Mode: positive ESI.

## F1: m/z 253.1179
84.0442 4
84.0804 5 C5H10N+
103.0544 10 C8H7+
105.0738 4
110.0702 9
119.0854 4 C9H11+
120.0806 100 C8H10N+
121.0841 10
123.0792 11 C8H11O+
133.0923 4
137.0977 11
162.0565 3
166.0862 9 C9H12NO2+ (loss of C3H5NO2)
167.0909 4
175.1193 6
195.0973 7
Assignment: Ion C12H17N2O4+, likely [M+H]+ of C12H16N2O4; structure open. Class: Carboxylic acids and derivatives. Retention time: 66 s.
Structure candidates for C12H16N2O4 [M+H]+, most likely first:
- Ser-phe, NC(CO)C(=O)NC(Cc1ccccc1)C(=O)O 0.07
- H-Phe-Ser-OH, NC(Cc1ccccc1)C(=O)NC(CO)C(=O)O 0.05
- none of these 0.88

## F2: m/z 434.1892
112.0384 8 C5H6NO2+
127.0862 27 C6H11N2O+
159.0587 9 C6H11N2OS+
169.0972 57 C8H13N2O2+
170.1003 7
183.1129 7 C9H15N2O2+
201.0693 41
235.0566 10
240.1704 8 C12H22N3O2+
257.1972 7 C12H25N4O2+
272.1427 10 C12H22N3O2S+
289.1694 9 C12H25N4O2S+
306.1282 11
323.1572 19 C12H27N4O2S2+
374.1694 8 C15H28N5O2S2+ (loss of C2H4O2)
392.1786 12 C15H30N5O3S2+ (loss of C2H2O)
416.1778 11 C17H30N5O3S2+ (loss of H2O)
434.1892 100 C17H32N5O4S2+ precursor
Assignment: Ion C17H32N5O4S2+, likely [M+H]+ of C17H31N5O4S2; structure open. Class: Carboxylic acids and derivatives. Retention time: 38 s.

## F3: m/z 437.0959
162.0552 14 C9H8NO2+
208.0609 4
230.0424 100 C10H9NNaO4+
231.0462 12
246.0082 5
264.0189 4
282.0292 6
Assignment: Tentative composition C20H18N2NaO8+. Retention time: 137 s.

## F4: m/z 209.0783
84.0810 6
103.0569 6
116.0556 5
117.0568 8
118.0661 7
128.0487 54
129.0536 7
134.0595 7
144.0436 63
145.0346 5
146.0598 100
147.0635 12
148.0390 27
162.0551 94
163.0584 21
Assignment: No annotation. Retention time: 55 s.

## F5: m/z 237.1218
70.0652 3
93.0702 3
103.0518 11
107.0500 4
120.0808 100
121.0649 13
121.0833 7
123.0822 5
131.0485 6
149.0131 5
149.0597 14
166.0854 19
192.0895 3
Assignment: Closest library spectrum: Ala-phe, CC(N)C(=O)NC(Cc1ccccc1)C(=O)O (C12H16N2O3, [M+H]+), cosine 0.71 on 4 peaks; too weak to name it. Tentative formulas, best first: C12H17N2O3+ 0.35. Low-mass fragments fit 120.0808 C8H10N+. Retention time: 76 s.

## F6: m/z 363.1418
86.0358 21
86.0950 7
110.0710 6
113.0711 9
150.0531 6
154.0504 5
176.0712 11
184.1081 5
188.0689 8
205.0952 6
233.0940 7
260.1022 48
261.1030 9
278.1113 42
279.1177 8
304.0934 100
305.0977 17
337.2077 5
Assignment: Tentative formulas, best first: C15H19N6O5+ 0.09. Low-mass fragments fit 113.0711 C5H9N2O+, 86.0950 C5H12N+. Retention time: 78 s.

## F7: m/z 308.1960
84.0797 8 C5H10N+
121.0275 7 C7H5O2+
123.0424 6
123.0785 6
137.1069 55 C8H13N2+
138.1101 10
151.0373 8
167.0323 8
202.0932 6
205.1698 6 C13H21N2+
220.1804 10 C13H22N3+ (loss of C3H4O3)
221.1647 13 C13H21N2O+ (loss of C3H5NO2)
262.1928 17 C15H24N3O+ (loss of CH2O2)
264.2072 29 C15H26N3O+ (loss of CO2)
265.2111 10
266.1856 22 C14H24N3O2+ (loss of C2H2O)
290.1868 11 C16H24N3O2+ (loss of H2O)
308.1971 100 C16H26N3O3+ precursor
Assignment: Ion C16H26N3O3+, likely [M+H]+ of C16H25N3O3; structure open. This scan alone may not settle the call. Retention time: 111 s.

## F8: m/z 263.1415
72.0816 9 C4H10N+
84.0798 12 C5H10N+
86.0954 18 C5H12N+
124.0816 6
132.0826 13
137.0600 100 C8H9O2+
165.9090 5
176.9855 11
179.0724 6 C7H15O3S+ (loss of C4H8N2)
194.9980 7
213.0087 9
231.0241 6
239.0218 6
250.1456 11
Assignment: Ion C11H23N2O3S+, likely [M+H]+ of C11H22N2O3S; structure open. This scan alone may not settle the call. Retention time: 101 s.

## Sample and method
Source: Mus musculus
Instrument: maXis
Preparation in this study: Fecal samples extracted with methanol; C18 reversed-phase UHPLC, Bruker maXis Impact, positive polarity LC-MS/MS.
Sample metadata: method: C18 RP-UHPLC, positive mode, maXis Impact; material: feces; extract: methanol
Study: SEED Mouse Fecal
MassIVE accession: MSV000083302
